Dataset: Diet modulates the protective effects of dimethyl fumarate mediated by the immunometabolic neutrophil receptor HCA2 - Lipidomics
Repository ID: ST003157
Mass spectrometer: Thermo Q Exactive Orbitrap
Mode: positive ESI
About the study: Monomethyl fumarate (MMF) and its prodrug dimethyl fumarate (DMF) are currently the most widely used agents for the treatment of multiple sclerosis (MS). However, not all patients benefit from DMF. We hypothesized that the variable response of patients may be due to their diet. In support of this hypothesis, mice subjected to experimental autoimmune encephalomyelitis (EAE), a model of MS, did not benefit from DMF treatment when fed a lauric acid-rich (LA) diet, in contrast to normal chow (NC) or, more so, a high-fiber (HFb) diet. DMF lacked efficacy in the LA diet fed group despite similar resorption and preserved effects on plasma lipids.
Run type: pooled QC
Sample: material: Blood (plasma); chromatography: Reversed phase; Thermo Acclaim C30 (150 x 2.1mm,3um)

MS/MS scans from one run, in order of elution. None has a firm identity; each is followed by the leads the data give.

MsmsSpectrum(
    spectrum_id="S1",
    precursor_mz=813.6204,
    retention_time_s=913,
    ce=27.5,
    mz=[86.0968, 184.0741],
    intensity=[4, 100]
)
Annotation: Lipid PC 38:3 (C46H86NO8P, [M+H]+); chains and positions are not fixed. What was isolated is the M+1 isotope of that ion. (p = 0.93) The spectrum may be mixed.

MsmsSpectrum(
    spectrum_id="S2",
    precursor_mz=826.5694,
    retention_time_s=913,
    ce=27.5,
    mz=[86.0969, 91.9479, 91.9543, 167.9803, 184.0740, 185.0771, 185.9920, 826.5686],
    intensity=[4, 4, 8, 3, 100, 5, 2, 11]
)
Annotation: Tentatively the lipid PC 36:1 (C44H86NO8P, [M+K]+). This ion alone may not settle the call. (p = 0.64) The spectrum may be mixed.
Fragment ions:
  826.5686 = C44H86KNO8P+ (precursor)
  86.0969 = C5H12N+

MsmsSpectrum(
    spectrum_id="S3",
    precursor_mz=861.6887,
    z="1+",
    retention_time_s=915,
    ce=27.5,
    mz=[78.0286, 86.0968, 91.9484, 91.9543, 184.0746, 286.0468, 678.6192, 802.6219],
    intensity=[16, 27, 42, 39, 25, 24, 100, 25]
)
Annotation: Neutral losses: C3H9N to 802.6219. Low-mass fragments fit 86.0968 C5H12N+.

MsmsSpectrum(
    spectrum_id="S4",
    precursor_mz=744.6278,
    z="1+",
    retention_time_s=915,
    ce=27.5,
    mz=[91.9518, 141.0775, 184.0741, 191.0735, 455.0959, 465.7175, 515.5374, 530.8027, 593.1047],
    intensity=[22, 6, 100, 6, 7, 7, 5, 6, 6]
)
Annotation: Tentative composition C43H87NO6P+. (p = 0.71).
Fragment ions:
  184.0741 = C5H15NO4P+

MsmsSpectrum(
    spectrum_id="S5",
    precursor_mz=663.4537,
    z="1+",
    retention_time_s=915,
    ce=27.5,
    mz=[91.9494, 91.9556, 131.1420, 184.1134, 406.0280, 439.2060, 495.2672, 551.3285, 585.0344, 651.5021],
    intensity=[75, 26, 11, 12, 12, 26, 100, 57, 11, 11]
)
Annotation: Likely Tris(2,4-di-tert-butylphenyl)phosphate, CC(C)(C)c1ccc(OP(=O)(Oc2ccc(C(C)(C)C)cc2C(C)(C)C)Oc2ccc(C(C)(C)C)cc2C(C)(C)C)c(C(C)(C)C)c1 (C42H63O4P, [M+H]+). A better scan would help confirm this. (p = 0.74).
Fragment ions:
  551.3285 = C34H48O4P+
  495.2672 = C30H40O4P+
  439.2060 = C26H32O4P+
Chance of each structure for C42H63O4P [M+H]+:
  Tris(2,4-di-tert-butylphenyl)phosphate, CC(C)(C)c1ccc(OP(=O)(Oc2ccc(C(C)(C)C)cc2C(C)(C)C)Oc2ccc(C(C)(C)C)cc2C(C)(C)C)c(C(C)(C)C)c1: 0.74
  tris(3,5-ditert-butylphenyl) phosphate, CC(C)(C)c1cc(OP(=O)(Oc2cc(C(C)(C)C)cc(C(C)(C)C)c2)Oc2cc(C(C)(C)C)cc(C(C)(C)C)c2)cc(C(C)(C)C)c1: 0.04
  not listed: 0.22

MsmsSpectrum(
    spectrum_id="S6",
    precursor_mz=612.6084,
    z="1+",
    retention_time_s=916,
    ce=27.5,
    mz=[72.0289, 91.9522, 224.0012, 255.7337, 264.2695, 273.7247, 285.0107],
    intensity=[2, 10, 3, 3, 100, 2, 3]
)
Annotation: Tentatively the lipid Cer 42:2;O2 (C42H81NO3, [M+H-2H2O]+). This ion alone may not settle the call. (p = 0.54).
Fragment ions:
  264.2695 = C18H34N+

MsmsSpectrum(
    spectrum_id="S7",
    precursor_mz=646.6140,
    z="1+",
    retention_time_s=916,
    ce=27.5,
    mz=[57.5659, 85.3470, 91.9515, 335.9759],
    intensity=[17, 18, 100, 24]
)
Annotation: Composition C42H80NO3+; not identified further. This ion alone may not settle the call. Some main peaks are unassigned, so the spectrum may be mixed.

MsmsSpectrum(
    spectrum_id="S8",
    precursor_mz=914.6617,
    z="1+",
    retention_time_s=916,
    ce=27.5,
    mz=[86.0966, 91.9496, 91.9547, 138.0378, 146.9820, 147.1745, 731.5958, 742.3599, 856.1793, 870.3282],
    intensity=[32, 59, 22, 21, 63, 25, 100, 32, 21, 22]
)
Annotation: Tentative composition C52H94NNaO8P+. This ion alone may not settle the call.

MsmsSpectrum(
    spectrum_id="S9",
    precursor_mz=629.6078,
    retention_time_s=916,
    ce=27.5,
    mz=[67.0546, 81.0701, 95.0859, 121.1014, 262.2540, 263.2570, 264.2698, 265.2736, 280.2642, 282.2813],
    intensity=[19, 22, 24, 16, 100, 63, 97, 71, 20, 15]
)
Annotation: Likely the lipid Cer 42:3;O2 (C42H79NO3, [M+H-H2O]+). What was isolated is the M+1 isotope of that ion. (p = 0.86)

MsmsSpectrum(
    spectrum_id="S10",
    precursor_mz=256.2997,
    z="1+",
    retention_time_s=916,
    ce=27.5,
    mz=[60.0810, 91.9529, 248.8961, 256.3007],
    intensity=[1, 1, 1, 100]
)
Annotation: Tentative composition C17H38N+.

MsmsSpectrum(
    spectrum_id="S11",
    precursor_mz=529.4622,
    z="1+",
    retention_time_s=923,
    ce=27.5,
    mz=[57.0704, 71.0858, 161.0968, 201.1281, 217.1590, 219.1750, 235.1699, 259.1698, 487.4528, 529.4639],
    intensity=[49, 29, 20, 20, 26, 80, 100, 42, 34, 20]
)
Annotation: Tentative composition C35H61O3+. (p = 0.69).
Fragment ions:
  529.4639 = C35H61O3+ (precursor)
  487.4528 = C33H59O2+
  259.1698 = C17H23O2+
  235.1699 = C15H23O2+
  219.1750 = C15H23O+
  217.1590 = C15H21O+
  201.1281 = C14H17O+
  161.0968 = C11H13O+
  71.0858 = C5H11+
  57.0704 = C4H9+
Chance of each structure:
  CCCCCCCCCCCCCCCCCCOC(=O)CC(O)c1cc(C(C)(C)C)c(O)c(C(C)(C)C)c1 as [M+H-H2O]+: 0.30
  CCCCCCCCCCCCCCCCCCOC(=O)C=Cc1cc(C(C)(C)C)c(O)c(C(C)(C)C)c1 as [M+H]+: 0.12
  not listed: 0.58

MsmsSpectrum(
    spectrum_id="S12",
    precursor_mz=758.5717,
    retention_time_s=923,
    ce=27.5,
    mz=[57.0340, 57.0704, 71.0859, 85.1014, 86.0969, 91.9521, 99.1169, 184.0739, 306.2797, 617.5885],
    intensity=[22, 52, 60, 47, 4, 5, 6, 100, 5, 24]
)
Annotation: Tentative composition C42H81NO8P+. Likely class: Glycerophospholipids. (p = 0.54) The spectrum may be mixed.
Fragment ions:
  617.5885 = C41H77O3+
  306.2797 = C20H36NO+
  184.0739 = C5H15NO4P+
  99.1169 = C7H15+
  86.0969 = C5H12N+
  85.1014 = C6H13+
  71.0859 = C5H11+
  57.0704 = C4H9+
  57.0340 = C3H5O+

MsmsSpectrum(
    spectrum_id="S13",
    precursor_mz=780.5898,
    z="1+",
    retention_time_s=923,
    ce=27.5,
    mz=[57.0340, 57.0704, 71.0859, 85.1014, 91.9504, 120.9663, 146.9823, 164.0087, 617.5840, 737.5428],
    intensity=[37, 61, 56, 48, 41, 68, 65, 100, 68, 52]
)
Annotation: Tentative composition C43H84NNaO7P+. Likely class: Glycerophospholipids. (p = 0.76).
Fragment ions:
  164.0087 = C2H8NNaO4P+
  146.9823 = C2H5NaO4P+
  85.1014 = C6H13+
  71.0859 = C5H11+
  57.0704 = C4H9+
  57.0340 = C3H5O+

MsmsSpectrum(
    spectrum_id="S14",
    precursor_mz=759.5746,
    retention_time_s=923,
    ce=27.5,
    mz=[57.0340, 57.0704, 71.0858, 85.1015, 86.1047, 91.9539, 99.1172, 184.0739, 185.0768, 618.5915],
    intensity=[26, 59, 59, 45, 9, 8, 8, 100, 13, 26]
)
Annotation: Tentatively the lipid PC 34:2 (C42H80NO8P, [M+H]+). What was isolated is the M+1 isotope of that ion. (p = 0.54) The spectrum may be mixed.

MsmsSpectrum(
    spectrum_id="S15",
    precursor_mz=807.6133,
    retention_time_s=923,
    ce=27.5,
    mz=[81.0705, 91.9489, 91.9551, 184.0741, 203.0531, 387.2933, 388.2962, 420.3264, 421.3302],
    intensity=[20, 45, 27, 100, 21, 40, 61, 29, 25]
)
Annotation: Tentative composition C47H85NO7P+. What was isolated is the M+1 isotope of that ion. (p = 0.77) The spectrum may be mixed.

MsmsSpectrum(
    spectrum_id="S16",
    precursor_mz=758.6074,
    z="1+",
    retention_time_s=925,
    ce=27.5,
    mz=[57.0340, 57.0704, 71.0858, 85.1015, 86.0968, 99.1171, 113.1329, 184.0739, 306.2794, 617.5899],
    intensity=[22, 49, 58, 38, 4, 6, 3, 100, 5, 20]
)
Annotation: Tentative composition C43H85NO7P+. Likely class: Glycerophospholipids. This ion alone may not settle the call. (p = 0.74).
Fragment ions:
  617.5899 = C41H77O3+
  306.2794 = C20H36NO+
  184.0739 = C5H15NO4P+
  99.1171 = C7H15+
  85.1015 = C6H13+
  71.0858 = C5H11+
  57.0704 = C4H9+
  57.0340 = C3H5O+

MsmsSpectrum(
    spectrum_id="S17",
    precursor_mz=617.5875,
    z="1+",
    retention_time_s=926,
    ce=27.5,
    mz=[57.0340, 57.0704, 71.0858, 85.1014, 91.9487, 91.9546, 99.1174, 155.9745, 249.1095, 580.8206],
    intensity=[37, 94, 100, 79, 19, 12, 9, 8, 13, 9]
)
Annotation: Candidate ion formulas, none certain: C41H77O3+ (score 0.76, explains 59%). The first would be C41H76O3 as [M+H]+. If C41H77O3+: fragments: 99.1174 C7H15+, 85.1014 C6H13+, 71.0858 C5H11+, 57.0704 C4H9+, 57.0340 C3H5O+.

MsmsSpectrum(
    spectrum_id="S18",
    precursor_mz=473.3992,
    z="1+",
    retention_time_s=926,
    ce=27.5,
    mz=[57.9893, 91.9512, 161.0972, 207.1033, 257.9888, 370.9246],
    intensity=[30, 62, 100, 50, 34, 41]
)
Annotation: [M+H]+ of C31H52O3; a weak lead is alpha-TOCHOPHERYL ACETATE, CC(=O)Oc1c(C)c(C)c2c(c1C)CCC(C)(CCCC(C)CCCC(C)CCCC(C)C)O2 or something close to it. Some main peaks are unassigned, so the spectrum may be mixed.

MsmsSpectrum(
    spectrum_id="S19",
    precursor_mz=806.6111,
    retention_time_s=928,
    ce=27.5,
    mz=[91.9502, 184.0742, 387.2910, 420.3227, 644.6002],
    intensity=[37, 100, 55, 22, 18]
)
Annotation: Tentative composition C47H85NO7P+. A better scan would help confirm this. (p = 0.82) The spectrum may be mixed.
Fragment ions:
  644.6002 = C42H78NO3+
  420.3227 = C22H47NO4P+
  387.2910 = C25H39O3+
  184.0742 = C5H15NO4P+

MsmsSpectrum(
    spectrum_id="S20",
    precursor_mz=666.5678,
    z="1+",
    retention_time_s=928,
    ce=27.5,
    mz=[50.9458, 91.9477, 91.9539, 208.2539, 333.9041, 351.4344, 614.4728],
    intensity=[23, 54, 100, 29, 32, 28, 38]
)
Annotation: Reads as inorganic or metal-containing ion. (p = 0.65)

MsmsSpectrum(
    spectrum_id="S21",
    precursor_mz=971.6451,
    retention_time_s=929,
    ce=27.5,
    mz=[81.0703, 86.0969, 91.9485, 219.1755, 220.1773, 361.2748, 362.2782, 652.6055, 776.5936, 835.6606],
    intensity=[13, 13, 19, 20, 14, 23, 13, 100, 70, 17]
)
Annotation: Low-mass fragments fit 86.0969 C5H12N+, 81.0703 C6H9+. The spectrum may be mixed.

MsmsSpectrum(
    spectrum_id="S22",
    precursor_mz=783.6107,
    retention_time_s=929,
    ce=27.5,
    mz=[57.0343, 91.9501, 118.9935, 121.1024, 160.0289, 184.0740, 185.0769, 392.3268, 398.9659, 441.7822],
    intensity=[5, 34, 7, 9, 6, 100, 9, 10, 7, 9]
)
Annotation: Tentative composition C45H85NO7P+. Likely class: Glycerophospholipids. What was isolated is the M+1 isotope of that ion. (p = 0.85)

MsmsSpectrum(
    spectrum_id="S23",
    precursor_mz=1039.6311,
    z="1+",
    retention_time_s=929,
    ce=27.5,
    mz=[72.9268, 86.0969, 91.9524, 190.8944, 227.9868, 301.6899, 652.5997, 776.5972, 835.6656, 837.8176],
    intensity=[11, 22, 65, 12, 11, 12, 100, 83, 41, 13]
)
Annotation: Low-mass fragments fit 86.0969 C5H12N+. Possible markers: 86.0969 (leucine or isoleucine immonium).

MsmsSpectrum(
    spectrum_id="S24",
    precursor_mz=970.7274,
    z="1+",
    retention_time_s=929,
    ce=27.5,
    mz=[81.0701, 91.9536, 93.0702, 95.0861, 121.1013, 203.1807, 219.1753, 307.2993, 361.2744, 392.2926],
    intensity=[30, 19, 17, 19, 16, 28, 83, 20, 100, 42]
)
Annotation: Low-mass fragments fit 121.1013 C9H13+, 95.0861 C7H11+, 93.0702 C7H9+, 81.0701 C6H9+.

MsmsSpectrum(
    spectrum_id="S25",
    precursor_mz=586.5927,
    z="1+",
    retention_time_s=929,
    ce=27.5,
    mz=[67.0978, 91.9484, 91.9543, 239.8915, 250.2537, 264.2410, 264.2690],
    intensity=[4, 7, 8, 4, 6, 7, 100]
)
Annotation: Tentatively the lipid Cer 40:1;O2 (C40H79NO3, [M+H-2H2O]+). (p = 0.60).
Fragment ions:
  264.2690 = C18H34N+
  250.2537 = C17H32N+

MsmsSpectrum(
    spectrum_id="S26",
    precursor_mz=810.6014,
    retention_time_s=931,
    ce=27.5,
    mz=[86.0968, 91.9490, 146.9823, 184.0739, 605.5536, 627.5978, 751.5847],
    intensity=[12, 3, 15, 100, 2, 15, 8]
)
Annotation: Ion C46H85NO8P+, likely [M+H]+ of C46H84NO8P; structure open. Likely class: Glycerophospholipids. A better scan would help confirm this. (p = 0.89).
Fragment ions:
  184.0739 = C5H15NO4P+
  86.0968 = C5H12N+

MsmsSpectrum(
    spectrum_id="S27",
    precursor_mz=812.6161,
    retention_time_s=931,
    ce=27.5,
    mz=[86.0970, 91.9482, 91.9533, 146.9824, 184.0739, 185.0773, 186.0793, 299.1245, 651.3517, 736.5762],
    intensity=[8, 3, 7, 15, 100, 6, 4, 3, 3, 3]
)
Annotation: Likely the lipid PC 38:3 (C46H86NO8P, [M+H]+). (p = 0.90).
Fragment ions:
  184.0739 = C5H15NO4P+
  86.0970 = C5H12N+

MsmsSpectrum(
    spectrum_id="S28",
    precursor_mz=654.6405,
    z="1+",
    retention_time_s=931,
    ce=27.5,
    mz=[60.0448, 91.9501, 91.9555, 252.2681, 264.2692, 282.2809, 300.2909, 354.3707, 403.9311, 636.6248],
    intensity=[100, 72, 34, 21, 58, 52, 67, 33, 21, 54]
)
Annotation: Composition C41H84NO4+; not identified further. A better scan would help confirm this.

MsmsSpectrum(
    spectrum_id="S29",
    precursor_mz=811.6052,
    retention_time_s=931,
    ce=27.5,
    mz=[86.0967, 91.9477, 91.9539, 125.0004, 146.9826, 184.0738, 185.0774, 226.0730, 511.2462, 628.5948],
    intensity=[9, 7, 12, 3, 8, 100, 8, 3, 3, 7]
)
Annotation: Lipid PC 38:4 (C46H84NO8P, [M+H]+); chains and positions are not fixed. What was isolated is the M+1 isotope of that ion. (p = 0.92)

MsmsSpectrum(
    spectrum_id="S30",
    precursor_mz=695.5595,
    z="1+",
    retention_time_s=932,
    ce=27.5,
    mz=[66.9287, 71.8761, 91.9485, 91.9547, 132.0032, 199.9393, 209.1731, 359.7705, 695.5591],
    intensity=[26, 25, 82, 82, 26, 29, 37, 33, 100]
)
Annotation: Reads as inorganic or metal-containing ion. (p = 0.65)

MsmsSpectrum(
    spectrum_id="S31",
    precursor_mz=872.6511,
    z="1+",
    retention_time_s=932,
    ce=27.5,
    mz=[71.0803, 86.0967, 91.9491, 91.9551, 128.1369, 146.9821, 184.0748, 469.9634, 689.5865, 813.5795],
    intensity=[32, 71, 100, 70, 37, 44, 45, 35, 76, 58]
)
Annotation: Tentative composition C50H92NNaO7P+.

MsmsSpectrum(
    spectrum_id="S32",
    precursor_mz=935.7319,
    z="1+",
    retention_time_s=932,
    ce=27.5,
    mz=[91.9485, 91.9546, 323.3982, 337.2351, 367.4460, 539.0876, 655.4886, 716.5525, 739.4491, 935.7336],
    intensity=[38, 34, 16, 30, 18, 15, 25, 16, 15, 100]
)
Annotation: Tentative composition C57H100NaO8+. A better scan would help confirm this. Some main peaks are unassigned, so the spectrum may be mixed.

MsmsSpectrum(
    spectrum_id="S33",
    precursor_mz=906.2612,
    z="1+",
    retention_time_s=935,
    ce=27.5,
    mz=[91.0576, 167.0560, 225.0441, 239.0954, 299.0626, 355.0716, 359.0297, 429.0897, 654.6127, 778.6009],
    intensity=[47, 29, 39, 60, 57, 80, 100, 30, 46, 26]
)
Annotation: Reads as siloxane background ion. (p = 0.95)

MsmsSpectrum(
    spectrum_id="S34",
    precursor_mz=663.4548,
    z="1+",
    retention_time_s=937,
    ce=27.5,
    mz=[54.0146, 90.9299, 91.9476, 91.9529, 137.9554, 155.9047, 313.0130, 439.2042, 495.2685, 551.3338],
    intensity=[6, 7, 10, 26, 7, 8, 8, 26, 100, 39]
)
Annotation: Likely Tris(2,4-di-tert-butylphenyl)phosphate, CC(C)(C)c1ccc(OP(=O)(Oc2ccc(C(C)(C)C)cc2C(C)(C)C)Oc2ccc(C(C)(C)C)cc2C(C)(C)C)c(C(C)(C)C)c1 (C42H63O4P, [M+H]+). A better scan would help confirm this. (p = 0.74).
Fragment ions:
  551.3338 = C34H48O4P+
  495.2685 = C30H40O4P+
  439.2042 = C26H32O4P+
Chance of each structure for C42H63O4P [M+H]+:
  Tris(2,4-di-tert-butylphenyl)phosphate, CC(C)(C)c1ccc(OP(=O)(Oc2ccc(C(C)(C)C)cc2C(C)(C)C)Oc2ccc(C(C)(C)C)cc2C(C)(C)C)c(C(C)(C)C)c1: 0.74
  tris(3,5-ditert-butylphenyl) phosphate, CC(C)(C)c1cc(OP(=O)(Oc2cc(C(C)(C)C)cc(C(C)(C)C)c2)Oc2cc(C(C)(C)C)cc(C(C)(C)C)c2)cc(C(C)(C)C)c1: 0.04
  not listed: 0.22
